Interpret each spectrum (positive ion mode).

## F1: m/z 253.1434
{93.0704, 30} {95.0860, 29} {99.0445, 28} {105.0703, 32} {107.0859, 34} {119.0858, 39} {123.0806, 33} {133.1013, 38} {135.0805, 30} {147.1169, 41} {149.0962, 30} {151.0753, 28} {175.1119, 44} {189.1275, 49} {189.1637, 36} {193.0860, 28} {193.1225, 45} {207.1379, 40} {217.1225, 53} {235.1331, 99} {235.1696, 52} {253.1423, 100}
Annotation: Neutral losses: H2O to 235.1331, 2 H2O to 217.1225, C2H4O2 to 193.1225, CH2O2 + H2O to 189.1275. By mass alone: 149.0962 C10H13O+, 147.1169 C11H15+, 119.0858 C9H11+, 107.0859 C8H11+, 105.0703 C8H9+, 99.0445 C5H7O2+, 95.0860 C7H11+, 93.0704 C7H9+. No formula scored well. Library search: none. RT = 5.5 min

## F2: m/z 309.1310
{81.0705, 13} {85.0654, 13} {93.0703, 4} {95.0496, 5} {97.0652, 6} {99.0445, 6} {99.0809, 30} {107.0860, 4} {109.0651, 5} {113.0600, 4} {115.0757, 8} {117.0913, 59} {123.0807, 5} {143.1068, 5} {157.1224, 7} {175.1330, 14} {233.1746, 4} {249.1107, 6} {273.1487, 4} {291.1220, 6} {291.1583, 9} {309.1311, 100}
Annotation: Likely formula C14H22O6 ([M+Na]+, ion C14H22NaO6+). RT = 5.5 min.
Peaks:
81.0705: C6H9+
85.0654: C5H9O+
93.0703: C7H9+
95.0496: C6H7O+
97.0652: C6H9O+
99.0445: C5H7O2+
99.0809: C6H11O+
107.0860: C8H11+
109.0651: C7H9O+
113.0600: C6H9O2+
115.0757: C6H11O2+
117.0913: C6H13O2+
143.1068: C8H15O2+
157.1224: C9H17O2+
175.1330: C9H19O3+
249.1107: C12H18NaO4+
291.1220: C14H20NaO5+
309.1311: C14H22NaO6+ precursor

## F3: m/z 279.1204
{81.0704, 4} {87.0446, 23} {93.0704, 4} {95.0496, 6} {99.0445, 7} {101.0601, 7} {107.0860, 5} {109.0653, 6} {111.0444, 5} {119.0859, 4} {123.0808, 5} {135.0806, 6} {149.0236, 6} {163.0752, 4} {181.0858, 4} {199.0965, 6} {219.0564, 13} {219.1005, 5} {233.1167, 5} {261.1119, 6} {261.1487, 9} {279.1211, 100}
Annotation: Best ion formula, uncertain: C13H20NaO5+. RT = 5.5 min.
Peaks:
81.0704: C6H9+
87.0446: C4H7O2+
93.0704: C7H9+
95.0496: C6H7O+
99.0445: C5H7O2+
101.0601: C5H9O2+
107.0860: C8H11+
109.0653: C7H9O+
111.0444: C6H7O2+
119.0859: C9H11+
149.0236: C8H5O3+
163.0752: C10H11O2+
181.0858: C10H13O3+
199.0965: C10H15O4+
219.1005: C11H16NaO3+
279.1211: C13H20NaO5+ precursor

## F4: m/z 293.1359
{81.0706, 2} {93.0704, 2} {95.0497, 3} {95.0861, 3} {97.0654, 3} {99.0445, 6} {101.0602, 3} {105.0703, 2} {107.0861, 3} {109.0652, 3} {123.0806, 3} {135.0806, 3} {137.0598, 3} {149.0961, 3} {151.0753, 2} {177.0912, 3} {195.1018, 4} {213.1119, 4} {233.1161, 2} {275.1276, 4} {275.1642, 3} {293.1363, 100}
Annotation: Likely formula C14H22O5 ([M+Na]+, ion C14H22NaO5+). RT = 5.6 min.
Peaks:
81.0706: C6H9+
93.0704: C7H9+
95.0497: C6H7O+
95.0861: C7H11+
97.0654: C6H9O+
99.0445: C5H7O2+
101.0602: C5H9O2+
105.0703: C8H9+
107.0861: C8H11+
109.0652: C7H9O+
137.0598: C8H9O2+
149.0961: C10H13O+
151.0753: C9H11O2+
177.0912: C11H13O2+
195.1018: C11H15O3+
213.1119: C11H17O4+
233.1161: C12H18NaO3+
293.1363: C14H22NaO5+ precursor

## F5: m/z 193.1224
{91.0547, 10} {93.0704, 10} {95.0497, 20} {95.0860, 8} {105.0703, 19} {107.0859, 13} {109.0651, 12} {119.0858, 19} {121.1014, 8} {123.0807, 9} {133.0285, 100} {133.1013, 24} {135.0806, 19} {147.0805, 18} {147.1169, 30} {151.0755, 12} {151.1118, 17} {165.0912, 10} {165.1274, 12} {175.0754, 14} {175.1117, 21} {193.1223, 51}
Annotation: The ion is C12H17O2+. RT = 5.6 min.
Peaks:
91.0547: C7H7+
93.0704: C7H9+
95.0497: C6H7O+
95.0860: C7H11+
105.0703: C8H9+
107.0859: C8H11+
109.0651: C7H9O+
119.0858: C9H11+
147.0805: C10H11O+
147.1169: C11H15+
151.0755: C9H11O2+
151.1118: C10H15O+
165.0912: C10H13O2+
165.1274: C11H17O+
175.1117: C12H15O+
193.1223: C12H17O2+ precursor

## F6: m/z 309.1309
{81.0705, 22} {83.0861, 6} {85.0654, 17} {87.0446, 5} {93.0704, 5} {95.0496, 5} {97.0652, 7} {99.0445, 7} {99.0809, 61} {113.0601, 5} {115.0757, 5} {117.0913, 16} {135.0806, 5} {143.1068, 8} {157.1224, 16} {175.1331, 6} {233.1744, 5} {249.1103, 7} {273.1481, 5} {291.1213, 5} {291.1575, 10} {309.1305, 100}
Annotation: Likely formula C14H22O6 ([M+Na]+, ion C14H22NaO6+). RT = 5.6 min.
Peaks:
81.0705: C6H9+
83.0861: C6H11+
85.0654: C5H9O+
87.0446: C4H7O2+
93.0704: C7H9+
95.0496: C6H7O+
97.0652: C6H9O+
99.0445: C5H7O2+
99.0809: C6H11O+
113.0601: C6H9O2+
115.0757: C6H11O2+
117.0913: C6H13O2+
143.1068: C8H15O2+
157.1224: C9H17O2+
175.1331: C9H19O3+
249.1103: C12H18NaO4+
291.1213: C14H20NaO5+
309.1305: C14H22NaO6+ precursor

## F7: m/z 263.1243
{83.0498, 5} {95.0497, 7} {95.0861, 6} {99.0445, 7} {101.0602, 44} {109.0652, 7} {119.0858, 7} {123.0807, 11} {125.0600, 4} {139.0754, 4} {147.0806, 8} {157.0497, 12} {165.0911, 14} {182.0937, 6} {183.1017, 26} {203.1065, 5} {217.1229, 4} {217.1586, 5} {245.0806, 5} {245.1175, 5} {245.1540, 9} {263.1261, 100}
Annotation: Best ion formula, uncertain: C13H20NaO4+. This ion alone may not settle the call. RT = 5.7 min.
Peaks:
83.0498: C5H7O+
95.0497: C6H7O+
95.0861: C7H11+
99.0445: C5H7O2+
101.0602: C5H9O2+
109.0652: C7H9O+
119.0858: C9H11+
125.0600: C7H9O2+
139.0754: C8H11O2+
147.0806: C10H11O+
157.0497: C7H9O4+
165.0911: C10H13O2+
182.0937: C10H14O3+•
183.1017: C10H15O3+
203.1065: C13H15O2+
263.1261: C13H20NaO4+ precursor

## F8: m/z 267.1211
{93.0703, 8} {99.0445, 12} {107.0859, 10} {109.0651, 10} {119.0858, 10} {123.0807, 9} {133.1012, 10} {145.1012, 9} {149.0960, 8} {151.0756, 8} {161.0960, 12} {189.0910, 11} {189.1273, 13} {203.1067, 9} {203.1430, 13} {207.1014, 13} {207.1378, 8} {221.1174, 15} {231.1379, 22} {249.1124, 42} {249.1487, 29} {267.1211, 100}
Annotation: The ion is C12H20NaO5+. This ion alone may not settle the call. RT = 5.7 min.
Peaks:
93.0703: C7H9+
99.0445: C5H7O2+
107.0859: C8H11+
109.0651: C7H9O+
119.0858: C9H11+
145.1012: C11H13+
149.0960: C10H13O+
151.0756: C9H11O2+
161.0960: C11H13O+
189.0910: C12H13O2+
207.1014: C12H15O3+
267.1211: C12H20NaO5+ precursor

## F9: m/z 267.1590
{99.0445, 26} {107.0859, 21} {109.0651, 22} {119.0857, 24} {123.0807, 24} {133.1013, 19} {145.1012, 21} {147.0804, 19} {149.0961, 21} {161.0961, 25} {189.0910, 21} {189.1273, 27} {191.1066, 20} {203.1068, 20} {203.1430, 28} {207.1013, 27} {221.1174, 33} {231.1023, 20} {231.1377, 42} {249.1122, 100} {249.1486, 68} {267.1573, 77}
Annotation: The ion is C15H23O4+. RT = 5.7 min.
Peaks:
99.0445: C5H7O2+
107.0859: C8H11+
109.0651: C7H9O+
119.0857: C9H11+
145.1012: C11H13+
147.0804: C10H11O+
149.0961: C10H13O+
161.0961: C11H13O+
189.0910: C12H13O2+
189.1273: C13H17O+
191.1066: C12H15O2+
203.1068: C13H15O2+
203.1430: C14H19O+
207.1013: C12H15O3+
221.1174: C13H17O3+
231.1377: C15H19O2+
249.1486: C15H21O3+
267.1573: C15H23O4+ precursor

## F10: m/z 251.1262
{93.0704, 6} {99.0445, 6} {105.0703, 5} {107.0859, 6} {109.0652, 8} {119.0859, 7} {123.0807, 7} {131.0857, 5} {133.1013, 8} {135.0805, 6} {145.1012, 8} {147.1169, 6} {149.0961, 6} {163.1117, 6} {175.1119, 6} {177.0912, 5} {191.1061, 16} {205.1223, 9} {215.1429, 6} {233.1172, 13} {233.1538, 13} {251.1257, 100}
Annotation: Best ion formula, uncertain: C12H20NaO4+. This scan alone may not settle the call. RT = 5.7 min.
Peaks:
93.0704: C7H9+
99.0445: C5H7O2+
105.0703: C8H9+
107.0859: C8H11+
109.0652: C7H9O+
119.0859: C9H11+
131.0857: C10H11+
145.1012: C11H13+
147.1169: C11H15+
149.0961: C10H13O+
163.1117: C11H15O+
175.1119: C12H15O+
177.0912: C11H13O2+
251.1257: C12H20NaO4+ precursor

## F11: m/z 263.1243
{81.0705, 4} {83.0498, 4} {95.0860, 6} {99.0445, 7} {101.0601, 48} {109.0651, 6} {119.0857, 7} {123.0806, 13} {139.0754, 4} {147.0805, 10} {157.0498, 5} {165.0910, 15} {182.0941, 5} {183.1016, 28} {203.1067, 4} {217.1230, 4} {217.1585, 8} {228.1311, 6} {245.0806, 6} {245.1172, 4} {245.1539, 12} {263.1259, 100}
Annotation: Best ion formula, uncertain: C13H20NaO4+. This ion alone may not settle the call. RT = 5.8 min.
Peaks:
81.0705: C6H9+
83.0498: C5H7O+
95.0860: C7H11+
99.0445: C5H7O2+
101.0601: C5H9O2+
109.0651: C7H9O+
119.0857: C9H11+
139.0754: C8H11O2+
147.0805: C10H11O+
157.0498: C7H9O4+
165.0910: C10H13O2+
182.0941: C10H14O3+•
183.1016: C10H15O3+
203.1067: C13H15O2+
263.1259: C13H20NaO4+ precursor

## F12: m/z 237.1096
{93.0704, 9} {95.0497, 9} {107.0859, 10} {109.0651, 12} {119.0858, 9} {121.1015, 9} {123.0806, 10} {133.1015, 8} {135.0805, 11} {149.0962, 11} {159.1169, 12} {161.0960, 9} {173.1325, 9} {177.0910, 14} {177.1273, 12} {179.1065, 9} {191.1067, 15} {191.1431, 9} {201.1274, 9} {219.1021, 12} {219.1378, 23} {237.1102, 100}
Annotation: Best ion formula, uncertain: C11H18NaO4+. RT = 5.8 min.
Peaks:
93.0704: C7H9+
95.0497: C6H7O+
107.0859: C8H11+
109.0651: C7H9O+
119.0858: C9H11+
149.0962: C10H13O+
161.0960: C11H13O+
177.0910: C11H13O2+
179.1065: C11H15O2+
237.1102: C11H18NaO4+ precursor

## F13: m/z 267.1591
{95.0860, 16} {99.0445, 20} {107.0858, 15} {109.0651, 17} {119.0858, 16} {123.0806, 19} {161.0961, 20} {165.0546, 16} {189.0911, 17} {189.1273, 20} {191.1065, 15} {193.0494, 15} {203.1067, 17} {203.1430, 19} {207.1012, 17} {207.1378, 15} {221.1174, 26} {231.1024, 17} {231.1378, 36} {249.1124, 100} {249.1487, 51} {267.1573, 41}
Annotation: The ion is C15H23O4+. RT = 5.8 min.
Peaks:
95.0860: C7H11+
99.0445: C5H7O2+
107.0858: C8H11+
109.0651: C7H9O+
119.0858: C9H11+
161.0961: C11H13O+
165.0546: C9H9O3+
189.0911: C12H13O2+
189.1273: C13H17O+
191.1065: C12H15O2+
203.1067: C13H15O2+
203.1430: C14H19O+
207.1012: C12H15O3+
207.1378: C13H19O2+
221.1174: C13H17O3+
231.1378: C15H19O2+
249.1487: C15H21O3+
267.1573: C15H23O4+ precursor

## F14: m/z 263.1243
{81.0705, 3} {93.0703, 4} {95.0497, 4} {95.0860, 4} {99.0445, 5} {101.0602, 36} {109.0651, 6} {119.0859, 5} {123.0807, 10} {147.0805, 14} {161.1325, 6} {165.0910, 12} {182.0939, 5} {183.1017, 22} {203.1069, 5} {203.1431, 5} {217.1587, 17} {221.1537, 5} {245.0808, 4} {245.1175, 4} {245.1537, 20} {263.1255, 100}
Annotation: Best ion formula, uncertain: C13H20NaO4+. This ion alone may not settle the call. RT = 5.9 min.
Peaks:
81.0705: C6H9+
93.0703: C7H9+
95.0497: C6H7O+
95.0860: C7H11+
99.0445: C5H7O2+
101.0602: C5H9O2+
109.0651: C7H9O+
119.0859: C9H11+
147.0805: C10H11O+
161.1325: C12H17+
165.0910: C10H13O2+
182.0939: C10H14O3+•
183.1017: C10H15O3+
203.1069: C13H15O2+
263.1255: C13H20NaO4+ precursor

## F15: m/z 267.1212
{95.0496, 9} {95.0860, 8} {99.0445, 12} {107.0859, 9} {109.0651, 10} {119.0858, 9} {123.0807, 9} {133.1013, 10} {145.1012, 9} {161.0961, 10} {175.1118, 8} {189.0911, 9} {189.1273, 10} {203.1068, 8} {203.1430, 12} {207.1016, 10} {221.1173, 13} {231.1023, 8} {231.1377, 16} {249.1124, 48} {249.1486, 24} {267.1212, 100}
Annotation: Best ion formula, uncertain: C12H20NaO5+. This ion alone may not settle the call. RT = 5.9 min.
Peaks:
95.0496: C6H7O+
95.0860: C7H11+
99.0445: C5H7O2+
107.0859: C8H11+
109.0651: C7H9O+
119.0858: C9H11+
145.1012: C11H13+
161.0961: C11H13O+
175.1118: C12H15O+
189.0911: C12H13O2+
207.1016: C12H15O3+
267.1212: C12H20NaO5+ precursor

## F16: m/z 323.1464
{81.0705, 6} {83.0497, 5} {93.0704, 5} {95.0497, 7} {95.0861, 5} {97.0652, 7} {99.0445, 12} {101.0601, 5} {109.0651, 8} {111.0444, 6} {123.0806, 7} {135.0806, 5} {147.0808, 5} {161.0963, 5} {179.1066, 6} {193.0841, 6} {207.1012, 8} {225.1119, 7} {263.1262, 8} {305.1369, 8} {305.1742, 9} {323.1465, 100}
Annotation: Best ion formula, uncertain: C15H24NaO6+. RT = 5.9 min.
Peaks:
81.0705: C6H9+
83.0497: C5H7O+
93.0704: C7H9+
95.0497: C6H7O+
95.0861: C7H11+
97.0652: C6H9O+
99.0445: C5H7O2+
101.0601: C5H9O2+
109.0651: C7H9O+
111.0444: C6H7O2+
147.0808: C10H11O+
161.0963: C11H13O+
179.1066: C11H15O2+
193.0841: C9H14NaO3+
207.1012: C12H15O3+
225.1119: C12H17O4+
263.1262: C13H20NaO4+
305.1369: C15H22NaO5+
323.1465: C15H24NaO6+ precursor

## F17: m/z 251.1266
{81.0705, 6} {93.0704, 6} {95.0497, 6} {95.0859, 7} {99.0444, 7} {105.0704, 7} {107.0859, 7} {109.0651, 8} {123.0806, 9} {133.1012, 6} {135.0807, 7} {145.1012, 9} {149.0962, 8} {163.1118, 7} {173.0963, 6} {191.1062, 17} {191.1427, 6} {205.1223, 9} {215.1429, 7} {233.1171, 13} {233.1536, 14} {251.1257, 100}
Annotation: Neutral losses: H2O to 233.1171, CH2O2 to 205.1223, C2H4O2 to 191.1062. By mass alone: 163.1118 C11H15O+, 149.0962 C10H13O+, 145.1012 C11H13+, 109.0651 C7H9O+, 107.0859 C8H11+, 105.0704 C8H9+, 99.0444 C5H7O2+, 95.0859 C7H11+, 95.0497 C6H7O+, 93.0704 C7H9+, 81.0705 C6H9+. No formula scored well. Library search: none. RT = 5.9 min

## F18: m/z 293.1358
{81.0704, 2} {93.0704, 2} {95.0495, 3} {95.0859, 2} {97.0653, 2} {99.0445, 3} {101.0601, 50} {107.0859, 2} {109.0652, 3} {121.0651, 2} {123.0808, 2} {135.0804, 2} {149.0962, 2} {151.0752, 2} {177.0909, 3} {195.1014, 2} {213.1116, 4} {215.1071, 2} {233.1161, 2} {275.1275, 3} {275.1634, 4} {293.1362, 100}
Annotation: Likely formula C14H22O5 ([M+Na]+, ion C14H22NaO5+). This scan alone may not settle the call. RT = 5.9 min.
Peaks:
81.0704: C6H9+
95.0495: C6H7O+
95.0859: C7H11+
97.0653: C6H9O+
99.0445: C5H7O2+
101.0601: C5H9O2+
107.0859: C8H11+
109.0652: C7H9O+
177.0909: C11H13O2+
293.1362: C14H22NaO5+ precursor

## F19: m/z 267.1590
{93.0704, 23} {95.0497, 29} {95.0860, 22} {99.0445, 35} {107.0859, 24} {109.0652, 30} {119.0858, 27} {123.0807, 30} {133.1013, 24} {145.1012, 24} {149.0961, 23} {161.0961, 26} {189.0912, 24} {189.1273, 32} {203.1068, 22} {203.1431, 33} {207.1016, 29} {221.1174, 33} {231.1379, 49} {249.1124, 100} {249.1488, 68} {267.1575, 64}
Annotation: The ion is C15H23O4+. This scan alone may not settle the call. RT = 5.9 min.
Chance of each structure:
CC1=COC2OC3(C)CCC4C(C)CCC1C24OO3 as [M+H]+: 0.12
Dihydroartemisinin, CC1CCC2C(C)C(O)OC3OC4(C)CCC1C32OO4 as [M+H-H2O]+: 0.05
something else: 0.83
Peaks:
93.0704: C7H9+
95.0497: C6H7O+
95.0860: C7H11+
99.0445: C5H7O2+
107.0859: C8H11+
109.0652: C7H9O+
119.0858: C9H11+
145.1012: C11H13+
149.0961: C10H13O+
161.0961: C11H13O+
189.0912: C12H13O2+
189.1273: C13H17O+
203.1068: C13H15O2+
203.1431: C14H19O+
207.1016: C12H15O3+
221.1174: C13H17O3+
231.1379: C15H19O2+
249.1488: C15H21O3+
267.1575: C15H23O4+ precursor

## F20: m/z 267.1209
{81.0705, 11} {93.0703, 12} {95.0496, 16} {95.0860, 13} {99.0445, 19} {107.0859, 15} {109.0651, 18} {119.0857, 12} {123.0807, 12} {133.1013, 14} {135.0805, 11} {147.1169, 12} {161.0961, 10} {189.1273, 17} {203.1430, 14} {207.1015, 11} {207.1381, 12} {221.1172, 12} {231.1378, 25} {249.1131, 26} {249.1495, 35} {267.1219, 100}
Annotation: The ion is C12H20NaO5+. This ion alone may not settle the call. RT = 6.0 min.
Peaks:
81.0705: C6H9+
93.0703: C7H9+
95.0496: C6H7O+
95.0860: C7H11+
99.0445: C5H7O2+
107.0859: C8H11+
109.0651: C7H9O+
119.0857: C9H11+
147.1169: C11H15+
161.0961: C11H13O+
207.1015: C12H15O3+
267.1219: C12H20NaO5+ precursor

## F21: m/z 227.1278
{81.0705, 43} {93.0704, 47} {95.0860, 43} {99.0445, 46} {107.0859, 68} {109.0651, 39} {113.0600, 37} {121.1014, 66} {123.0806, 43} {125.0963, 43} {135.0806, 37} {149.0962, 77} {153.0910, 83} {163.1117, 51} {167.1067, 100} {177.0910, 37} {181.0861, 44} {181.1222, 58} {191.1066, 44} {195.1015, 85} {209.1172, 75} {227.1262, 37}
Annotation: Likely formula C12H18O4 ([M+H]+, ion C12H19O4+). RT = 6.0 min.
Peaks:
81.0705: C6H9+
93.0704: C7H9+
95.0860: C7H11+
99.0445: C5H7O2+
107.0859: C8H11+
109.0651: C7H9O+
113.0600: C6H9O2+
125.0963: C8H13O+
149.0962: C10H13O+
153.0910: C9H13O2+
163.1117: C11H15O+
167.1067: C10H15O2+
177.0910: C11H13O2+
181.0861: C10H13O3+
181.1222: C11H17O2+
191.1066: C12H15O2+
195.1015: C11H15O3+
209.1172: C12H17O3+
227.1262: C12H19O4+ precursor

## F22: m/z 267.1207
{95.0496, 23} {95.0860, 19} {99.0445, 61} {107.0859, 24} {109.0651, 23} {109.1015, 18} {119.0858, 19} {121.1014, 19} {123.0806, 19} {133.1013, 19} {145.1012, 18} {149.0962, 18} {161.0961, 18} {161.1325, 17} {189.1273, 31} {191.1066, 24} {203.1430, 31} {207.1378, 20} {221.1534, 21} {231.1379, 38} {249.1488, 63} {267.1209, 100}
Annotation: Best ion formula, uncertain: C12H20NaO5+. This ion alone may not settle the call. RT = 6.1 min.
Peaks:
95.0496: C6H7O+
95.0860: C7H11+
99.0445: C5H7O2+
107.0859: C8H11+
109.0651: C7H9O+
109.1015: C8H13+
119.0858: C9H11+
145.1012: C11H13+
149.0962: C10H13O+
161.0961: C11H13O+
191.1066: C12H15O2+
267.1209: C12H20NaO5+ precursor

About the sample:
Organism listed for the study: Lingulodinium
Mass spectrometer: Q Exactive
Study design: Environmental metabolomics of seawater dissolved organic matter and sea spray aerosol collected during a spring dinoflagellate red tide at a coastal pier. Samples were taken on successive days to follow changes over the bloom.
Sample metadata: material: sea spray aerosol (PPL extracted); setting: coastal pier, red tide bloom; method: positive mode
Data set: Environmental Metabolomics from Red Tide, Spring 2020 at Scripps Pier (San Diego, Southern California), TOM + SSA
